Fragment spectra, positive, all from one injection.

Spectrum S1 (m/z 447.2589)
- m/z 129.055 intensiteit 10 <C6H9O3+>
- m/z 215.127 intensiteit 51 <C11H19O4+>
- m/z 267.025 intensiteit 6
- m/z 283.030 intensiteit 5
- m/z 301.200 intensiteit 17 <C16H29O5+ (C6H10O4 lost)>
- m/z 348.940 intensiteit 5
- m/z 349.142 intensiteit 14
- m/z 393.276 intensiteit 6
- m/z 405.187 intensiteit 5
- m/z 429.249 intensiteit 100 <C22H37O8+ (H2O lost)>
Assignment: C22H39O9+; most likely C22H38O9 as [M+H]+. No structure assigned. Likely class: Carboxylic acids and derivatives. RT = 27 s

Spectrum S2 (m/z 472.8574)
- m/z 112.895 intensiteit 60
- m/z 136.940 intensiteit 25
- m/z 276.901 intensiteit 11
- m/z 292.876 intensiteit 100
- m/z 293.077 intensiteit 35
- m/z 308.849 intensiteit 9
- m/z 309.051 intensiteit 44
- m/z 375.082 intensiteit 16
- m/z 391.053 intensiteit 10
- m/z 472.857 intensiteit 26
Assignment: Likely inorganic or metal-containing ion. RT = 27 s

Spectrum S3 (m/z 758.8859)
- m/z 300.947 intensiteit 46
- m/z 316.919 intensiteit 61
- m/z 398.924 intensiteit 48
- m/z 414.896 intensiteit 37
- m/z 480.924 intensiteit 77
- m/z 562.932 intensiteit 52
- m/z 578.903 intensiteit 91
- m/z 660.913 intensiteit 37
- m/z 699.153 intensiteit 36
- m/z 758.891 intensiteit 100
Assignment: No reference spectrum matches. No formula scored well. Precursor loses H3PO4 to 660.913. RT = 29 s

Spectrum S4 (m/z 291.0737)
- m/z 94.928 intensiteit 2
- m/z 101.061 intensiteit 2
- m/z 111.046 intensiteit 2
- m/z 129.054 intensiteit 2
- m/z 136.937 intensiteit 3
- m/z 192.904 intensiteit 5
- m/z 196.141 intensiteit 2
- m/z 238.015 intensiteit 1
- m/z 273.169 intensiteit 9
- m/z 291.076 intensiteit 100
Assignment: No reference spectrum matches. No formula scored well. Fragments with one fitting formula: 101.061 C5H9O2+. RT = 29 s

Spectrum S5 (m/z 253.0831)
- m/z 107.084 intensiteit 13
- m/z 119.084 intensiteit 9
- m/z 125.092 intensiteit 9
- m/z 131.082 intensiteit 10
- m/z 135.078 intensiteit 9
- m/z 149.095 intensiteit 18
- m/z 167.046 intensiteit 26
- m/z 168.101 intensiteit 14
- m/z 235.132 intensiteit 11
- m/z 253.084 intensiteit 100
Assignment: Ion formula probably C11H18KO4+. Another ion of the same compound would help confirm this. RT = 32 s

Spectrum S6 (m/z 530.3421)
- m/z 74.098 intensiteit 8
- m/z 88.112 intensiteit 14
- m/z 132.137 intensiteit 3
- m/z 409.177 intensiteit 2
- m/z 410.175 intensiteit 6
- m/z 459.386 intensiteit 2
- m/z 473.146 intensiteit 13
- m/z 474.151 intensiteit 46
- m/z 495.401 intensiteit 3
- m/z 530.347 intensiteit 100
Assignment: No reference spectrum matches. No formula scored well. Fragments with one fitting formula: 88.112 C5H14N+, 74.098 C4H12N+. RT = 58 s

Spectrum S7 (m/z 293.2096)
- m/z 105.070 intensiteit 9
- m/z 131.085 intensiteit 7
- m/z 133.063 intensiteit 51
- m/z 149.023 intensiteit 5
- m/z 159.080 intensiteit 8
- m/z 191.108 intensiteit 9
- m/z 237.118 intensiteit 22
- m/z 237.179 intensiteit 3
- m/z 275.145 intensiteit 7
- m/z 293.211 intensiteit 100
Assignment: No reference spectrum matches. No formula scored well. Fragments with one fitting formula: 105.070 C8H9+. RT = 75 s

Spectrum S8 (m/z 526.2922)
- m/z 104.107 intensiteit 2 <C5H14NO+>
- m/z 337.274 intensiteit 3 <C21H37O3+ (C6H8NO4P lost)>
- m/z 385.274 intensiteit 45 <C25H37O3+ (C2H8NO4P lost)>
- m/z 467.276 intensiteit 15
- m/z 483.248 intensiteit 2 <C25H40O7P+ (C2H5N lost)>
- m/z 508.283 intensiteit 16 <C27H43NO6P+ (H2O lost)>
- m/z 526.294 intensiteit 100 <C27H45NO7P+ (precursor)>
Assignment: Probably LPE 22:6, C27H44NO7P, as [M+H]+. RT = 77 s

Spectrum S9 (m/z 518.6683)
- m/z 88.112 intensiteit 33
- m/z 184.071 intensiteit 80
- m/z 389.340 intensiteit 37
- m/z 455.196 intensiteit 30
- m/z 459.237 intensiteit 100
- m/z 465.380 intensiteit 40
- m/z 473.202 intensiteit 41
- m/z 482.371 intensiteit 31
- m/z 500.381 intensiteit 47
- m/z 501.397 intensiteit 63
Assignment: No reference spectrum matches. No formula scored well. Fragments with one fitting formula: 88.112 C5H14N+. RT = 81 s

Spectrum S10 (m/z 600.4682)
- m/z 89.060 intensiteit 5 <C4H9O2+>
- m/z 133.085 intensiteit 12 <C6H13O3+>
- m/z 177.111 intensiteit 6 <C8H17O4+>
- m/z 221.138 intensiteit 2 <C10H21O5+>
- m/z 371.227 intensiteit 2 <C16H35O9+>
- m/z 415.254 intensiteit 38 <C18H39O10+ (C12H27N lost)>
- m/z 518.321 intensiteit 2
- m/z 542.321 intensiteit 2
- m/z 583.442 intensiteit 5 <C30H63O10+ (NH3 lost)>
- m/z 600.468 intensiteit 100 <C30H66NO10+ (precursor)>
Assignment: [M+NH4]+ of C30H62O10; a weak lead is Polidocanol, CCCCCCCCCCCCOCCOCCOCCOCCOCCOCCOCCOCCOCCO or something close to it. Likely class: Organooxygen compounds. RT = 88 s.
Structure candidates for C30H62O10 [M+NH4]+, most likely first: Polidocanol, CCCCCCCCCCCCOCCOCCOCCOCCOCCOCCOCCOCCOCCO 65%; CCCCCCCCCCC(C)OCCOCCOCCOCCOCCOCCOCCOCCOCCO (in silico) 3%; none of these 32%

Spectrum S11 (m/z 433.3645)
- m/z 119.086 intensiteit 41 <C9H11+>
- m/z 120.088 intensiteit 16
- m/z 135.080 intensiteit 16 <C9H11O+>
- m/z 161.129 intensiteit 6
- m/z 373.229 intensiteit 10
- m/z 397.343 intensiteit 9 <C28H45O+ (2 H2O lost)>
- m/z 415.321 intensiteit 10
- m/z 415.358 intensiteit 84 <C28H47O2+ (H2O lost)>
- m/z 416.214 intensiteit 59
- m/z 433.366 intensiteit 100 <C28H49O3+ (precursor)>
Assignment: Ion formula C28H49O3+; adduct and structure open. This scan alone may not settle the call. RT = 90 s.
Structure candidates for C28H48O3 [M+H]+, most likely first: CC(C)CCCC(C)C1CC(O)C2(CO)C3=CCC4CC(O)CCC4(C)C3CCC12C 19%; CC(C)C(C)CCC(C)C1CCC2C3CC(=O)C4CC(O)C(O)CC4(C)C3CCC12C 7%; CC(CCCC(C)(C)C)C1CCC2C3CC(=O)C4CC(O)C(O)CC4(C)C3CCC12C 4%; none of these 70%

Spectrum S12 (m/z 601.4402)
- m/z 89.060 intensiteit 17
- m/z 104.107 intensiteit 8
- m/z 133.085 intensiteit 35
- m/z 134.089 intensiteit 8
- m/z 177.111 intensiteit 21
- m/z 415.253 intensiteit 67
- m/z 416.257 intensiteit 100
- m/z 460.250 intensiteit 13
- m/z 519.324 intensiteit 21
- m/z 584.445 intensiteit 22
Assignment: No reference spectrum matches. No formula scored well. Fragments with one fitting formula: 104.107 C5H14NO+, 89.060 C4H9O2+. Commonly read as 89.060 (polyethylene glycol unit), though other structures fit. RT = 97 s

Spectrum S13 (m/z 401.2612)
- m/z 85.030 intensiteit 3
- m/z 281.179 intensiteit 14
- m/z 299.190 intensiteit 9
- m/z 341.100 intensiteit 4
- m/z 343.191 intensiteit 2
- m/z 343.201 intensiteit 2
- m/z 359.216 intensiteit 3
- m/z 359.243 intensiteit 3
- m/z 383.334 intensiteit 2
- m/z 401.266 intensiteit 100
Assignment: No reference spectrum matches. No formula scored well. Precursor loses C3H6 to 359.216. RT = 108 s

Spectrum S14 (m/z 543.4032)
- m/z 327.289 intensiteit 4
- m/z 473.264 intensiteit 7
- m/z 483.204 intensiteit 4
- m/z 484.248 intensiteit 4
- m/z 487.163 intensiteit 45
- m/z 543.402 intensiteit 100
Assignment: Ion formula probably C32H56NaO5+. Another ion of the same compound would help confirm this. RT = 123 s

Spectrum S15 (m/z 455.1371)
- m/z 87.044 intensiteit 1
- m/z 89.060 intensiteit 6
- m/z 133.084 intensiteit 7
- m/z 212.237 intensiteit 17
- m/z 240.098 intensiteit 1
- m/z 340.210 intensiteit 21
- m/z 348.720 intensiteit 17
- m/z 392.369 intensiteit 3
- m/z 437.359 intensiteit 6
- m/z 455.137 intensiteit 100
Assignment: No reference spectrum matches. No formula scored well. Fragments with one fitting formula: 89.060 C4H9O2+, 87.044 C4H7O2+. Commonly read as 89.060 (polyethylene glycol unit), though other structures fit. RT = 124 s

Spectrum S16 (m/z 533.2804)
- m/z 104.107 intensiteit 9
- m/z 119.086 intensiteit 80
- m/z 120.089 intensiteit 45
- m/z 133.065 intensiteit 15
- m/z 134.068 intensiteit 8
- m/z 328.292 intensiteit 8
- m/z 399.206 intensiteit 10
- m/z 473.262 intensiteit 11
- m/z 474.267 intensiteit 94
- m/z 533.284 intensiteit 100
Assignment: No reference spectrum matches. No formula scored well. Fragments with one fitting formula: 119.086 C9H11+, 104.107 C5H14NO+. RT = 128 s

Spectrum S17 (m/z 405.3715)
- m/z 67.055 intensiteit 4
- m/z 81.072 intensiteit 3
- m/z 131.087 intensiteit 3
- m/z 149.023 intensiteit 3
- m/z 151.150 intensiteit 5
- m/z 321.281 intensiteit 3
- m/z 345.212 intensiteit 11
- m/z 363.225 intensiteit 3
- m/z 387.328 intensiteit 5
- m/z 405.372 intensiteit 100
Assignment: Ion formula probably C27H49O2+. This scan alone may not settle the call. RT = 139 s

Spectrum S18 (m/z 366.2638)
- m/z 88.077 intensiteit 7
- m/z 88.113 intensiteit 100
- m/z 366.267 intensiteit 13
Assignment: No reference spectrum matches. Ranked ion formulas (unconfirmed): C21H36NO4+ 0.71. Fragments with one fitting formula: 88.113 C5H14N+. RT = 142 s

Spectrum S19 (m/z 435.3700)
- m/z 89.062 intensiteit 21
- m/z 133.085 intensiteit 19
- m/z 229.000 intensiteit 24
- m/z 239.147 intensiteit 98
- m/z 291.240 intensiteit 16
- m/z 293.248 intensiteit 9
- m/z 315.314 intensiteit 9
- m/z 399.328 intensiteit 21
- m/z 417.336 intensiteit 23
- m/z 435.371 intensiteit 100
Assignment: Ion formula probably C24H51O6+. This spectrum alone may not be enough to confirm it. RT = 157 s

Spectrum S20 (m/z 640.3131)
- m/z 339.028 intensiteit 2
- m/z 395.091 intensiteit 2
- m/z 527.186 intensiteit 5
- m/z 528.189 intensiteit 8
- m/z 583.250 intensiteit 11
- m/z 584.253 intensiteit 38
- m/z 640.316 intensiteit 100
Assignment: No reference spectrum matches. Ranked ion formulas (unconfirmed): C28H50NO15+ 0.08. Precursor loses C4H8 to 584.253. RT = 161 s

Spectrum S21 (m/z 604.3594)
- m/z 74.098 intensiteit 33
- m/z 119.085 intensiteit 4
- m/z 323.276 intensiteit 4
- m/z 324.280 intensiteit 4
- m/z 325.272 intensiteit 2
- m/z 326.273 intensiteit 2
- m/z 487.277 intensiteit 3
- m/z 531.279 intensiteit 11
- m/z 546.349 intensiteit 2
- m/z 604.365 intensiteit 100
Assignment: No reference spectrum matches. No formula scored well. Fragments with one fitting formula: 119.085 C9H11+, 74.098 C4H12N+. RT = 167 s

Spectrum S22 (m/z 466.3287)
- m/z 89.063 intensiteit 3
- m/z 133.086 intensiteit 3
- m/z 239.149 intensiteit 14
- m/z 294.317 intensiteit 32 <C20H40N+ (C3H9O6P lost)>
- m/z 312.327 intensiteit 11 <C20H42NO+ (C3H7O5P lost)>
- m/z 431.349 intensiteit 3
- m/z 448.318 intensiteit 12 <C23H47NO5P+ (H2O lost)>
- m/z 449.329 intensiteit 3
- m/z 449.381 intensiteit 22
- m/z 466.329 intensiteit 100 <C23H49NO6P+ (precursor)>
Assignment: Probably LPE O-18:1, C23H48NO6P, as [M+H]+. RT = 180 s

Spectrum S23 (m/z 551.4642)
- m/z 303.308 intensiteit 7
- m/z 491.285 intensiteit 33
- m/z 497.435 intensiteit 40 <C34H57O2+ (3 H2O lost)>
- m/z 533.454 intensiteit 100 <C34H61O4+ (H2O lost)>
- m/z 551.460 intensiteit 88 <C34H63O5+ (precursor)>
Assignment: Ion formula probably C34H63O5+. RT = 180 s.
Structure candidates for C34H62O5 [M+H]+, most likely first: CCC(C)CC(C)CC(C)C(=O)C=C(O)C(C)CC(C)CC=CC(C)C(O)C(C)C(O)CC1CCC(C)(C)O1 10%; CCCCCCCCCCCC(O)C1CCC(C(O)CCCCCCCCCCCCC2=CC(C)OC2=O)O1 (in silico) 3%; none of these 87%

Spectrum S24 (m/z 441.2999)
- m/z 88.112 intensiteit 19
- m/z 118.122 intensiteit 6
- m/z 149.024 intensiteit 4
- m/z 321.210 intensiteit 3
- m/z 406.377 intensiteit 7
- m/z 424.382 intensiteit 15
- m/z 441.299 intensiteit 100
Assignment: Ion formula C26H42NaO4+; adduct and structure open. Another ion of the same compound would help confirm this. RT = 212 s

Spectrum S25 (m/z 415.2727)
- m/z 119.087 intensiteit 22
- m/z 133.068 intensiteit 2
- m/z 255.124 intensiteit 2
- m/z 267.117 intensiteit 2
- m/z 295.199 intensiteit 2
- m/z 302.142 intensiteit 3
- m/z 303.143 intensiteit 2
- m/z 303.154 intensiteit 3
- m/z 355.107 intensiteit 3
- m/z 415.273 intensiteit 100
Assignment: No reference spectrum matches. No formula scored well. Fragments with one fitting formula: 119.087 C9H11+. RT = 225 s

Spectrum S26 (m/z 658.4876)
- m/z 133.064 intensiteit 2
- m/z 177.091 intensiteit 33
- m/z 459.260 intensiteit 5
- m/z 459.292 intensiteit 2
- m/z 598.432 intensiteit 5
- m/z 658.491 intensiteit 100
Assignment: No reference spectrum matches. Ranked ion formulas (unconfirmed): C36H68NO9+ 0.65. Under C36H68NO9+: fragments: 598.432 C33H60NO8+, 459.292 C24H43O8+, 459.260 C23H39O9+, 177.091 C11H13O2+, 133.064 C9H9O+. RT = 226 s

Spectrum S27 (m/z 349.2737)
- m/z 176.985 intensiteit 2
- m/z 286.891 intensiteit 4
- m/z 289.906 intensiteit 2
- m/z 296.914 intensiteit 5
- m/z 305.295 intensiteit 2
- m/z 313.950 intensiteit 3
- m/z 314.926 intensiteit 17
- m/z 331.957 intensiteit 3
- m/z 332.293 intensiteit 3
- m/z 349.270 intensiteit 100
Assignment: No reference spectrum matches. No formula scored well. RT = 228 s

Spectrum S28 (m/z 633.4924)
- m/z 184.073 intensiteit 45 <C5H15NO4P+>
- m/z 335.190 intensiteit 4
- m/z 455.335 intensiteit 3
- m/z 461.328 intensiteit 2
- m/z 573.147 intensiteit 2
- m/z 573.268 intensiteit 2
- m/z 601.469 intensiteit 4 <C33H66N2O5P+ (CH4O lost)>
- m/z 601.504 intensiteit 2
- m/z 615.473 intensiteit 6
- m/z 633.495 intensiteit 100 <C34H70N2O6P+ (precursor)>
Assignment: C34H70N2O6P+; most likely C34H69N2O6P as [M+H]+. No structure assigned. Likely class: Sphingolipids. This scan alone may not settle the call. RT = 242 s

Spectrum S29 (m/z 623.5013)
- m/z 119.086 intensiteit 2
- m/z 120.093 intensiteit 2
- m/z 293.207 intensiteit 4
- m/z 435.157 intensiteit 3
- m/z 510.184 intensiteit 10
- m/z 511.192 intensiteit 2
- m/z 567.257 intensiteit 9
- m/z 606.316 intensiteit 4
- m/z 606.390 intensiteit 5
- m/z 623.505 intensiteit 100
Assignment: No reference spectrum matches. No formula scored well. Fragments with one fitting formula: 119.086 C9H11+. RT = 310 s

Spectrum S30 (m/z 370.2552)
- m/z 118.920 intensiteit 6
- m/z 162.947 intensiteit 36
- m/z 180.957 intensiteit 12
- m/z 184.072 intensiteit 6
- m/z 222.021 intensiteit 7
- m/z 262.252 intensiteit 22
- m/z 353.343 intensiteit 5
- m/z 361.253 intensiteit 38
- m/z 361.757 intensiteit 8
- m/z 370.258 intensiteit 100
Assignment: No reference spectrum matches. No formula scored well. RT = 322 s

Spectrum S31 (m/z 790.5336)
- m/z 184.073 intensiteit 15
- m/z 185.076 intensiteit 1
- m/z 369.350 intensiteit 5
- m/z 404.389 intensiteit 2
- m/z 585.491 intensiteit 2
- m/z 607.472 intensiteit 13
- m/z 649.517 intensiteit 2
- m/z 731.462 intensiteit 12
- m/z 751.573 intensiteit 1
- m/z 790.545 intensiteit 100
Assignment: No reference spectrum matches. No formula scored well. Precursor loses C3H9N to 731.462, C2H8NO4P to 649.517. RT = 363 s

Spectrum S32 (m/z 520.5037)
- m/z 252.269 intensiteit 10 <C17H34N+>
- m/z 264.269 intensiteit 100 <C18H34N+>
- m/z 282.279 intensiteit 14 <C18H36NO+>
- m/z 502.498 intensiteit 11 <C34H64NO+ (H2O lost)>
- m/z 520.508 intensiteit 100 <C34H66NO2+ (precursor)>
Assignment: A weak lead: Cer 34:1;O2, C34H67NO3, [M+H-H2O]+. RT = 370 s

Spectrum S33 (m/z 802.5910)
- m/z 125.000 intensiteit 1 <C2H6O4P+>
- m/z 184.073 intensiteit 29 <C5H15NO4P+>
- m/z 478.328 intensiteit 2 <C24H49NO6P+>
- m/z 479.331 intensiteit 2
- m/z 526.329 intensiteit 2
- m/z 527.331 intensiteit 2 <C25H52O9P+>
- m/z 674.425 intensiteit 2
- m/z 782.569 intensiteit 4
- m/z 802.594 intensiteit 100 <C44H85NO9P+ (precursor)>
Assignment: Probably PC 36:2;O, C44H84NO9P, as [M+H]+. This scan alone may not settle the call. RT = 377 s

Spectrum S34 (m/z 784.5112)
- m/z 125.000 intensiteit 4 <C2H6O4P+>
- m/z 184.073 intensiteit 100 <C5H15NO4P+>
- m/z 185.076 intensiteit 25
- m/z 186.078 intensiteit 10
- m/z 782.055 intensiteit 7
Assignment: A weak lead: PC 34:5;O2, C42H74NO10P, [M+H]+. RT = 382 s

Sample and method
Organism: Homo sapiens
Preparation in this study: Serum lipid extraction.
Material: serum
Method: LC-QTOF positive mode
Clinical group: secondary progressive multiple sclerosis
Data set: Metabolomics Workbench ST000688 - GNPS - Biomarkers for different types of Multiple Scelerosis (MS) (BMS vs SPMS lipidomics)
